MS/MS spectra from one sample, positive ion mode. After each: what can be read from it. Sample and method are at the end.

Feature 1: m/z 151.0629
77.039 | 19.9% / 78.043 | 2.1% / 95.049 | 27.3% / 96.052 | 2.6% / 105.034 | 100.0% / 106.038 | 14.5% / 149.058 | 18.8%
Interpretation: Ion formula C6H7N4O+; adduct and structure open. This scan alone may not settle the call. Much of the strong signal is not assigned to this ion. Retention time: 6.0 min.

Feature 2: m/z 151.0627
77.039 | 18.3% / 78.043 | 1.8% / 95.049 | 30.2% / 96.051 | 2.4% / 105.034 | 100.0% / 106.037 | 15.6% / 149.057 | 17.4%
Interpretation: Ion formula C6H7N4O+; adduct and structure open. This scan alone may not settle the call. Much of the strong signal is not assigned to this ion. Retention time: 6.1 min.

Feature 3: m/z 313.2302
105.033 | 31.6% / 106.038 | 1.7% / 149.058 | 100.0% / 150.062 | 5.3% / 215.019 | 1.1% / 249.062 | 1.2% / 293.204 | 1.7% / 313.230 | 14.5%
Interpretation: Tentative composition C18H31O4+. What was isolated is the M+2 isotope of that ion. Retention time: 6.3 min.

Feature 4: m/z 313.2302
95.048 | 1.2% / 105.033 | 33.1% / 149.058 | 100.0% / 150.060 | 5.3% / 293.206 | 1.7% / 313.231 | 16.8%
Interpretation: Tentative composition C18H31O4+. What was isolated is the M+2 isotope of that ion. Retention time: 6.3 min.

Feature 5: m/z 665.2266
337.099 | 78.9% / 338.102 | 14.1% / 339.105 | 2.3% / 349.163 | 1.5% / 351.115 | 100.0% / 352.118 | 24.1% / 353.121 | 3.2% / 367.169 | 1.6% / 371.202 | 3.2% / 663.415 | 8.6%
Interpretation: Ranked ion formulas (unconfirmed): C35H37O13+ 0.10. Retention time: 6.4 min.

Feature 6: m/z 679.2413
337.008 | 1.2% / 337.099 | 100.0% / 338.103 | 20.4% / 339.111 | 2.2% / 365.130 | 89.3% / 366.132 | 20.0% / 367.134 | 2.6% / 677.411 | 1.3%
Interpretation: Ranked ion formulas (unconfirmed): C29H43O18+ 0.14; C36H39O13+ 0.10. Retention time: 6.5 min.

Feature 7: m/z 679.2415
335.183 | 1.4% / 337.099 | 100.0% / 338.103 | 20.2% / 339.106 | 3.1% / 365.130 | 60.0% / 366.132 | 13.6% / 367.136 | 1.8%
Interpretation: Ranked ion formulas (unconfirmed): C29H43O18+ 0.18; C36H39O13+ 0.09. Retention time: 6.6 min.

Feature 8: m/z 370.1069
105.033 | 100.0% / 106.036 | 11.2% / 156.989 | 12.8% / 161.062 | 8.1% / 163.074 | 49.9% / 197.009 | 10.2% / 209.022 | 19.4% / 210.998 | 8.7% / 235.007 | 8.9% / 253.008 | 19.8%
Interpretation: Ranked ion formulas (unconfirmed): C15H20N3O6S+ 0.36. Retention time: 6.6 min.

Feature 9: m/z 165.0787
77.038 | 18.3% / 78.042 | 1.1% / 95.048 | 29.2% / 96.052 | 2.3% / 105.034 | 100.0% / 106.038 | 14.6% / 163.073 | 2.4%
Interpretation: Ranked ion formulas (unconfirmed): C7H9N4O+ 0.26. Retention time: 6.8 min.

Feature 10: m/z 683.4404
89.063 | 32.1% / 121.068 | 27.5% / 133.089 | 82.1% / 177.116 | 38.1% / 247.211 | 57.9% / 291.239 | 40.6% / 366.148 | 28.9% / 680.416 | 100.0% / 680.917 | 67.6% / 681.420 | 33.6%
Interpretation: Tentative composition C35H64NaO11+. This scan alone may not settle the call. Retention time: 6.9 min.

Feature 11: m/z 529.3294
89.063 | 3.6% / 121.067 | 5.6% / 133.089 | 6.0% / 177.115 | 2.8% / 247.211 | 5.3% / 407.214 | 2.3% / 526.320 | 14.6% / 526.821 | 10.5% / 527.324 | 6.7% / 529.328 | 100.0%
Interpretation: Tentative composition C26H51NaO7P+. Another ion of the same compound would help confirm this. Retention time: 7.0 min.

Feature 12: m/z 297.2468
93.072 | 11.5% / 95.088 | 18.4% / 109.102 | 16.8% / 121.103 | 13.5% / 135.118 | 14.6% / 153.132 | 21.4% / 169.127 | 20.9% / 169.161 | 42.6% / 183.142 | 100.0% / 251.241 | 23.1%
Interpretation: Mass differences fit CH2O2 to 251.241. Small ions: 135.118 C10H15+, 121.103 C9H13+, 109.102 C8H13+. Retention time: 7.1 min.

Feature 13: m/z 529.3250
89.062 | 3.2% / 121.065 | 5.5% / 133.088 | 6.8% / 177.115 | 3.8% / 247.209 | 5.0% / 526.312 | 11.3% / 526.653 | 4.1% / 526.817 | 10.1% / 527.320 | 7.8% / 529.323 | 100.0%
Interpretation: Ion formula C26H51NaO7P+; adduct and structure open. Another ion of the same compound would help confirm this. Retention time: 7.1 min.

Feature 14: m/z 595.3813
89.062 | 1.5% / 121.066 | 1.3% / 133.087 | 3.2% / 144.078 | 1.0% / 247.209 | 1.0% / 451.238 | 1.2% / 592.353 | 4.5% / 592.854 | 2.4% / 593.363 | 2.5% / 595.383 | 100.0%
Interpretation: Tentative composition C31H56NaO9+. Retention time: 7.1 min.

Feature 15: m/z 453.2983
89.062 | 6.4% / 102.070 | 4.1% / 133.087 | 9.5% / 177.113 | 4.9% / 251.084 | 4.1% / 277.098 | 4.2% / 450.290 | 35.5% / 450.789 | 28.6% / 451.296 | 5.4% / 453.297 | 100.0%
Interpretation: Tentative composition C27H42NaO4+. Another ion of the same compound would help confirm this. Retention time: 7.2 min.

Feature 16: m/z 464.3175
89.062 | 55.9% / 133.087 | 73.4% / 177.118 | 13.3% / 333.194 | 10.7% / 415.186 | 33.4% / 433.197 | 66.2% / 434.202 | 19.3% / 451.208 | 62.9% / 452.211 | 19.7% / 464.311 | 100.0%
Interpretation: Not annotated. Retention time: 7.3 min.

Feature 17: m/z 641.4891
85.103 | 11.4% / 89.061 | 42.5% <C4H9O2+> / 99.119 | 7.4% / 125.135 | 7.6% / 133.087 | 100.0% <C6H13O3+> / 134.092 | 7.4% / 177.114 | 51.0% <C8H17O4+> / 183.211 | 9.1% <C13H27+> / 221.139 | 8.4% <C10H21O5+> / 639.414 | 45.2%
Interpretation: Likely formula C33H68O11 ([M+H]+, ion C33H69O11+). This scan alone may not settle the call. (p = 0.88). Retention time: 7.3 min.
Chance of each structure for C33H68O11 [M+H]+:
- C13-Alcohol-10-ethoxylate, CCCCCCCCCCCCCOCCOCCOCCOCCOCCOCCOCCOCCOCCOCCO 0.27
- not listed 0.73

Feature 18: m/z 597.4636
85.103 | 11.4% <C6H13+> / 89.062 | 71.3% <C4H9O2+> / 111.119 | 9.2% / 133.087 | 100.0% <C6H13O3+> / 134.093 | 9.4% / 177.114 | 47.6% <C8H17O4+> / 381.098 | 15.4% / 428.273 | 11.0% / 479.174 | 11.4% / 595.384 | 50.3%
Interpretation: Likely formula C31H64O10 ([M+H]+, ion C31H65O10+). This scan alone may not settle the call. (p = 0.82). Retention time: 7.3 min.
Chance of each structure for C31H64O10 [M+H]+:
- CCCCCCCCCCCCCOCCOCCOCCOCCOCCOCCOCCOCCOCCO 0.21
- CC(C)CCCCCCCCCCOCCOCCOCCOCCOCCOCCOCCOCCOCCO 0.03
- CCCCCCCCCCC(C)COCCOCCOCCOCCOCCOCCOCCOCCOCCO 0.03
- not listed 0.73

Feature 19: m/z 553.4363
71.089 | 6.2% / 85.102 | 12.5% <C6H13+> / 89.061 | 62.8% <C4H9O2+> / 127.146 | 7.0% / 133.087 | 100.0% <C6H13O3+> / 134.089 | 12.2% / 177.115 | 42.0% / 371.233 | 9.4% / 384.249 | 8.1% / 551.362 | 68.2%
Interpretation: Likely formula C29H60O9 ([M+H]+, ion C29H61O9+). This scan alone may not settle the call. (p = 0.85). Retention time: 7.3 min.
Chance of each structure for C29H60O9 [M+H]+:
- CCCCCCCCCCCCCOCCOCCOCCOCCOCCOCCOCCOCCO 0.19
- not listed 0.81

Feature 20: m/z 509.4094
85.104 | 20.9% / 89.062 | 61.3% / 133.088 | 100.0% / 177.112 | 40.7% / 289.164 | 10.9% / 327.199 | 9.9% <C14H31O8+> / 333.195 | 15.7% / 377.217 | 8.2% / 433.196 | 8.5% / 507.332 | 87.3%
Interpretation: Tentative composition C27H57O8+. (p = 0.52). Retention time: 7.3 min.
Chance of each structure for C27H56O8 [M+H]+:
- CCCCCCCCCCCCCOCCOCCOCCOCCOCCOCCOCCO 0.21
- CC(C)CCCCCCCCCCOCCOCCOCCOCCOCCOCCOCCO 0.04
- not listed 0.75

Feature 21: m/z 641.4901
85.104 | 6.9% / 89.061 | 41.0% <C4H9O2+> / 113.134 | 9.3% <C8H17+> / 117.092 | 6.5% <C6H13O2+> / 127.150 | 6.6% / 133.087 | 100.0% <C6H13O3+> / 177.114 | 43.2% <C8H17O4+> / 459.282 | 6.7% <C20H43O11+> / 472.302 | 12.0% / 639.417 | 22.0%
Interpretation: Likely formula C33H68O11 ([M+H]+, ion C33H69O11+). This scan alone may not settle the call. (p = 0.85). Retention time: 7.3 min.
Chance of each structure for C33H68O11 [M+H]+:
- C13-Alcohol-10-ethoxylate, CCCCCCCCCCCCCOCCOCCOCCOCCOCCOCCOCCOCCOCCOCCO 0.27
- not listed 0.73

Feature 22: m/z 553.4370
85.101 | 8.7% <C6H13+> / 89.062 | 53.5% / 133.087 | 100.0% <C6H13O3+> / 134.090 | 5.2% / 177.114 | 34.6% <C8H17O4+> / 183.214 | 6.4% / 327.207 | 6.5% / 371.230 | 10.8% <C16H35O9+> / 384.252 | 6.8% / 551.361 | 38.5%
Interpretation: Likely formula C29H60O9 ([M+H]+, ion C29H61O9+). This scan alone may not settle the call. (p = 0.88). Retention time: 7.3 min.
Chance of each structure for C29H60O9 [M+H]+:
- CCCCCCCCCCCCCOCCOCCOCCOCCOCCOCCOCCOCCO 0.19
- not listed 0.81

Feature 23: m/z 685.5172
89.061 | 50.1% <C4H9O2+> / 117.092 | 7.2% <C6H13O2+> / 127.149 | 8.3% <C9H19+> / 133.087 | 100.0% <C6H13O3+> / 134.090 | 7.3% / 177.114 | 59.6% <C8H17O4+> / 183.213 | 15.1% <C13H27+> / 221.140 | 10.4% <C10H21O5+> / 503.309 | 8.5% <C22H47O12+> / 683.426 | 14.9%
Interpretation: Likely formula C35H72O12 ([M+H]+, ion C35H73O12+). (p = 0.89). Retention time: 7.3 min.
Chance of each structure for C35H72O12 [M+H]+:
- CCCCCCCCCCCCCOCCOCCOCCOCCOCCOCCOCCOCCOCCOCCOCCO 0.42
- CC(C)CCCCCCCCCCOCCOCCOCCOCCOCCOCCOCCOCCOCCOCCOCCO 0.05
- not listed 0.53

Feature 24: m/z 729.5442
85.103 | 8.6% <C6H13+> / 89.061 | 54.6% <C4H9O2+> / 117.092 | 10.6% <C6H13O2+> / 131.072 | 8.8% <C6H11O3+> / 133.087 | 100.0% <C6H13O3+> / 134.092 | 8.4% / 177.114 | 52.8% <C8H17O4+> / 183.212 | 21.8% <C13H27+> / 221.140 | 9.7% <C10H21O5+> / 271.264 | 8.5% <C17H35O2+>
Interpretation: Tentative composition C37H77O13+. Another ion of the same compound would help confirm this. (p = 0.72). Retention time: 7.4 min.

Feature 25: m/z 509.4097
71.088 | 12.3% / 85.103 | 19.1% <C6H13+> / 89.061 | 64.5% / 133.086 | 100.0% / 177.115 | 36.3% / 239.153 | 8.8% / 289.163 | 10.7% / 327.205 | 10.9% <C14H31O8+> / 340.222 | 10.3% / 507.332 | 15.1%
Interpretation: Likely formula C27H56O8 ([M+H]+, ion C27H57O8+). This scan alone may not settle the call. (p = 0.86). Retention time: 7.4 min.
Chance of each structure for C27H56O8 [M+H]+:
- CCCCCCCCCCCCCOCCOCCOCCOCCOCCOCCOCCO 0.10
- CC(C)CCCCCCCCCCOCCOCCOCCOCCOCCOCCOCCO 0.08
- not listed 0.82

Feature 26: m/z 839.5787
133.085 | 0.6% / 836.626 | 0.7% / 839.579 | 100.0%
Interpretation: Tentative composition C41H84NaO15+. This scan alone may not settle the call. Retention time: 7.4 min.

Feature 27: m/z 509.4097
71.088 | 8.7% / 85.103 | 15.2% <C6H13+> / 89.062 | 89.9% / 127.147 | 9.2% <C9H19+> / 133.087 | 100.0% / 177.113 | 40.8% / 296.196 | 41.4% / 296.696 | 12.8% / 327.202 | 17.2% <C14H31O8+> / 340.223 | 8.8%
Interpretation: Likely formula C27H56O8 ([M+H]+, ion C27H57O8+). This scan alone may not settle the call. (p = 0.84). Retention time: 7.4 min.
Chance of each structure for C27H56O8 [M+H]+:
- CCCCCCCCCCCCCOCCOCCOCCOCCOCCOCCOCCO 0.10
- CC(C)CCCCCCCCCCOCCOCCOCCOCCOCCOCCOCCO 0.08
- not listed 0.82

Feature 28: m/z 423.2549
134.985 | 10.5% <C3H4O4P+> / 152.996 | 44.6% <C3H6O5P+> / 154.000 | 1.5% / 162.981 | 31.8% <C4H4O5P+> / 180.991 | 100.0% <C4H6O6P+> / 181.995 | 4.9% / 199.002 | 15.8% / 237.054 | 5.2% <C8H14O6P+> / 255.064 | 1.5% / 311.127 | 1.6%
Interpretation: Likely formula C20H39O7P ([M+H]+, ion C20H40O7P+). This scan alone may not settle the call. (p = 0.79). Retention time: 7.4 min.
Chance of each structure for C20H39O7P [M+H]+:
- dibutyl 2-dibutoxyphosphorylbutanedioate, CCCCOC(=O)CC(C(=O)OCCCC)P(=O)(OCCCC)OCCCC 0.50
- not listed 0.50

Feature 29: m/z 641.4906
89.062 | 45.4% <C4H9O2+> / 133.087 | 100.0% <C6H13O3+> / 177.114 | 35.7% <C8H17O4+> / 183.212 | 18.2% <C13H27+> / 221.142 | 9.3% / 325.201 | 57.7% <C18H29O5+> / 326.208 | 9.1% / 337.108 | 39.4% / 428.275 | 45.7% / 428.779 | 15.3%
Interpretation: Likely formula C33H68O11 ([M+H]+, ion C33H69O11+). Class: Organooxygen compounds. This scan alone may not settle the call. (p = 0.80). Retention time: 7.4 min.
Chance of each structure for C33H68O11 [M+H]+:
- C13-Alcohol-10-ethoxylate, CCCCCCCCCCCCCOCCOCCOCCOCCOCCOCCOCCOCCOCCOCCO 0.24
- not listed 0.76

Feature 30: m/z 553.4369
85.103 | 14.6% <C6H13+> / 89.062 | 59.7% <C4H9O2+> / 133.088 | 100.0% <C6H13O3+> / 134.091 | 8.4% / 177.114 | 38.9% <C8H17O4+> / 183.213 | 13.2% <C13H27+> / 296.195 | 6.7% / 340.223 | 43.9% / 340.725 | 15.8% / 371.229 | 8.3% <C16H35O9+>
Interpretation: Likely formula C29H60O9 ([M+H]+, ion C29H61O9+). Class: Organooxygen compounds. This scan alone may not settle the call. (p = 0.81). Retention time: 7.5 min.
Chance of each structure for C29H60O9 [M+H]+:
- CCCCCCCCCCCCCOCCOCCOCCOCCOCCOCCOCCOCCO 0.19
- not listed 0.81

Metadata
Species: Homo sapiens
MS platform: maXis
Preparation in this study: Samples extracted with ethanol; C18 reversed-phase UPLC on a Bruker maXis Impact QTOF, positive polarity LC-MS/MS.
Sample metadata: method: C18 RP-UPLC maXis Impact positive mode; clinical group: healthy late preterm infant; material: skin swab
Tags: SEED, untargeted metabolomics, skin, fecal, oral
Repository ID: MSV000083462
